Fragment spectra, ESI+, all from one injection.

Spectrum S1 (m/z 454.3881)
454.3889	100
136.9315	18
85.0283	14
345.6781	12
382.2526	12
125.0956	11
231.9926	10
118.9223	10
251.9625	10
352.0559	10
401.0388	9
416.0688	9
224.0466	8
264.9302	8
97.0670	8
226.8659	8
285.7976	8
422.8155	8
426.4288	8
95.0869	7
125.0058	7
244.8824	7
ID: Ion formula probably C27H52NO4+. A better scan would help confirm this. RT 6.2 min.

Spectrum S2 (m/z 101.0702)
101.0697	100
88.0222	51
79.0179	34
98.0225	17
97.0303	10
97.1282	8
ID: Ion formula probably C4H9N2O+. RT 6.2 min.

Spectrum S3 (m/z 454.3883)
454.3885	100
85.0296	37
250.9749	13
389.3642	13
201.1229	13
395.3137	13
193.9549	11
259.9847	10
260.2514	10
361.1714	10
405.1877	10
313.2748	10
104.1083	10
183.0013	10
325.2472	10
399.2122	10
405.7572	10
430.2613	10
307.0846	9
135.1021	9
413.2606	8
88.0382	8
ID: Ion formula probably C27H52NO4+. A better scan would help confirm this. RT 6.2 min.

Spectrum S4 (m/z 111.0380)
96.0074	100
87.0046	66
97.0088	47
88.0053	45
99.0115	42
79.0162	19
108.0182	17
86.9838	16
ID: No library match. No confident formula. RT 6.2 min.

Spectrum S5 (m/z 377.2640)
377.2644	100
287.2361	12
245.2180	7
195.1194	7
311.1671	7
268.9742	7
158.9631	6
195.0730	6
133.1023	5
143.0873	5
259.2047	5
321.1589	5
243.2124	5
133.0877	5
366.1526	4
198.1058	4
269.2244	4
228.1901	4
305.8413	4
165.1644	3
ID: Ion formula probably C21H38NaO4+. Another ion of the same compound would help confirm this. RT 6.2 min.

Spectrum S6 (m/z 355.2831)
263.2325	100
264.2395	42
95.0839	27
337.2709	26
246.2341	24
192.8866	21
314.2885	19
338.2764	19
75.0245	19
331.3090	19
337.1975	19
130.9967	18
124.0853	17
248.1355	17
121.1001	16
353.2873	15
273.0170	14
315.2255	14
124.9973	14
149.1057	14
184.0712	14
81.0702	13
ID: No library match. No confident formula. Neutral losses: H2O to 337.2709. By mass alone: 121.1001 C9H13+, 81.0702 C6H9+. RT 6.3 min.

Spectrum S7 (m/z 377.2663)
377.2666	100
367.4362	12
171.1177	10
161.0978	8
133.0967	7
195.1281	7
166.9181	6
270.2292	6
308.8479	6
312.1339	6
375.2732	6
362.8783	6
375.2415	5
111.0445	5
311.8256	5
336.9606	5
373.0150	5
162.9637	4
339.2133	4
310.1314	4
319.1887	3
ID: Ion formula probably C23H37O4+. A better scan would help confirm this. RT 6.3 min.

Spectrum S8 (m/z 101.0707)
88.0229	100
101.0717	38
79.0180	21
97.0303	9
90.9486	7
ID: C4H9N2O+; most likely C4H8N2O as [M+H]+. No structure assigned. Some main peaks are unassigned, so the spectrum may be mixed. RT 6.3 min.

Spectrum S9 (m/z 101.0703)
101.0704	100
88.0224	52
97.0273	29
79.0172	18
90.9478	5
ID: C4H9N2O+; most likely C4H8N2O as [M+H]+. No structure assigned. RT 6.4 min.

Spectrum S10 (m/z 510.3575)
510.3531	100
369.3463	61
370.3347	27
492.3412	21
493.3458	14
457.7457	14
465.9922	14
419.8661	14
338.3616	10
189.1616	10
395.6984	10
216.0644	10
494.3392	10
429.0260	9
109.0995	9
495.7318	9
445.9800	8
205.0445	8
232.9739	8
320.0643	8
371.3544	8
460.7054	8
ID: Ion formula probably C25H53NO7P+. A better scan would help confirm this. RT 6.5 min.

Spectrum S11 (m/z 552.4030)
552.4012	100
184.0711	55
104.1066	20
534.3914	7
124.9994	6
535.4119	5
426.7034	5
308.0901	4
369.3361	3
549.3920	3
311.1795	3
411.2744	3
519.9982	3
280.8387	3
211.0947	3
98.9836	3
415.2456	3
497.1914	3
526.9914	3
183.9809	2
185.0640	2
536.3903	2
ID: C28H59NO7P+; most likely C28H58NO7P as [M+H]+. No structure assigned. RT 6.6 min.

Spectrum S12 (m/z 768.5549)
627.5370	100
768.5486	73	C43H79NO8P+ precursor
628.5414	66	C37H75NO4P+ loss of C6H4O4
184.0716	43	C9H12O4+•
341.3043	20	C21H41O3+
342.3113	13
629.5416	10
693.4540	9
369.2012	8	C16H34O7P+
164.0006	8
765.5609	7
628.4830	7
577.5326	6
630.5500	6
707.4910	6
482.3195	6
695.8870	6
764.9156	6
342.8458	5
126.0556	5
631.7499	5
515.4997	5	C32H67O4+
ID: Composition C43H79NO8P+; not identified further. Confidence 0.99. RT 6.6 min.

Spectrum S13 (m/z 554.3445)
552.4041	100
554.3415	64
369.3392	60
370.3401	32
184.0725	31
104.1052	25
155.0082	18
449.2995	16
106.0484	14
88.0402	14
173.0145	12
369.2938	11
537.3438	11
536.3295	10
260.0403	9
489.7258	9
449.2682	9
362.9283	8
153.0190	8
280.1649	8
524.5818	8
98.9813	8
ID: Composition C26H53NO9P+; not identified further. A better scan would help confirm this. RT 6.7 min.

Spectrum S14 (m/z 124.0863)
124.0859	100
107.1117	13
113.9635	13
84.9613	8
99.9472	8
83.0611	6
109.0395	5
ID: Ion formula probably C6H10N3+. A better scan would help confirm this. RT 6.7 min.

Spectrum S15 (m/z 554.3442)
369.3357	100	C23H45O3+ loss of C3H8NO6P
552.4029	41
554.3412	39	C26H53NO9P+ precursor
536.3340	33	C26H51NO8P+ loss of H2O
184.0730	22	C5H15NO4P+
88.0362	18
106.0473	17
449.3024	15	C23H46O6P+ loss of C3H7NO3
382.3304	14	C23H44NO3+ loss of C3H9O6P
370.3481	14
551.2717	10
377.0963	8
442.1297	8
155.0108	8	C3H8O5P+
423.7665	7
296.3029	7
383.3400	7
514.4167	7
418.3100	6
551.3478	6
399.0794	5
414.7643	5
ID: Likely the lipid LPS 20:0 (C26H52NO9P, [M+H]+). Confidence 0.75. RT 6.7 min.

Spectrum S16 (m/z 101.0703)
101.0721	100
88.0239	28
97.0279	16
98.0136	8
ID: C4H9N2O+; most likely C4H8N2O as [M+H]+. No structure assigned. RT 6.8 min.

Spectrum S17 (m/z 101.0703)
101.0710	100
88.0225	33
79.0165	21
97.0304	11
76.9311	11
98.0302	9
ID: C4H9N2O+; most likely C4H8N2O as [M+H]+. No structure assigned. RT 6.8 min.

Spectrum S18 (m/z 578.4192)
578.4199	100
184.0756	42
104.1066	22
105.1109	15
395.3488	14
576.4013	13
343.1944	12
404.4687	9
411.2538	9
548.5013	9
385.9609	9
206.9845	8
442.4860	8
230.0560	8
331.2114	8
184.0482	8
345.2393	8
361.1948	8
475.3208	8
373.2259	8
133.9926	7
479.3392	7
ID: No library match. No confident formula. By mass alone: 104.1066 C5H14NO+. RT 6.8 min.

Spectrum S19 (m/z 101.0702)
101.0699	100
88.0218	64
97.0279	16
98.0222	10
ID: C4H9N2O+; most likely C4H8N2O as [M+H]+. No structure assigned. RT 6.8 min.

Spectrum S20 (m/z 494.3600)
494.3611	100	C25H53NO6P+ precursor
322.3469	62	C22H44N+ loss of C3H9O6P
331.2116	10
340.3478	10
198.0506	9
420.3249	8
442.8663	7
464.7589	7
253.1243	6
312.2276	6	C14H35NO4P+ loss of C11H18O2
472.0438	6
324.3585	5
300.0493	5
421.3156	4
425.9903	4
447.1616	4
122.0252	4
142.0249	4	C2H9NO4P+
192.8511	4
218.8936	4
419.2560	4
478.3504	4
ID: Ion formula probably C25H53NO6P+. Confidence 0.87. RT 6.8 min.

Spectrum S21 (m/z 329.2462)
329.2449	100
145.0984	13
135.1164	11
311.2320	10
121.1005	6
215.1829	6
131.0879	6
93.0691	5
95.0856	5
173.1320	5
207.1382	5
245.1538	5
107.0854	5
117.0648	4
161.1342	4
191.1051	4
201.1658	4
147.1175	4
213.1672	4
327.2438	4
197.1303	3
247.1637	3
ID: Composition C22H33O2+; not identified further. A better scan would help confirm this. RT 6.9 min.

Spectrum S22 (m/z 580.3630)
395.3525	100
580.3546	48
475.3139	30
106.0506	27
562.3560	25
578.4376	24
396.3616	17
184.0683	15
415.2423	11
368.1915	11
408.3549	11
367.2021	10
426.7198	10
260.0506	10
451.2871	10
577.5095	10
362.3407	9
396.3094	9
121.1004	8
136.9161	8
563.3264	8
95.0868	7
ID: Ion formula probably C28H55NO9P+. A better scan would help confirm this. RT 6.9 min.

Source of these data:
Sample origin: Mus musculus
Acquired on: maXis
Study: CalTech murine model autism study
